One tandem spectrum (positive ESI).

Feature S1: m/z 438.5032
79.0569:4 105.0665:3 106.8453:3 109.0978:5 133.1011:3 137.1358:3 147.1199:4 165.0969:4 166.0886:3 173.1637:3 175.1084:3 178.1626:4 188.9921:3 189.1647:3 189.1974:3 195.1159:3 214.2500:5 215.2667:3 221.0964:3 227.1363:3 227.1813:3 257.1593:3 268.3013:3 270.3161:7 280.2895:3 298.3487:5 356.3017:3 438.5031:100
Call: Best ion formula, uncertain: C30H64N+. RT 472 s.

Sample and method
Organism or sample type: Homo sapiens
Instrument: maXis
This injection: extract: methanol 100%; material: hand skin swab; clinical group: transplant recipients, chronic illness; treatment: immunosuppressant therapy after organ transplant; method: reverse phase C18, ESI positive, maXis Impact HD; side: Left; time: lab visit
Data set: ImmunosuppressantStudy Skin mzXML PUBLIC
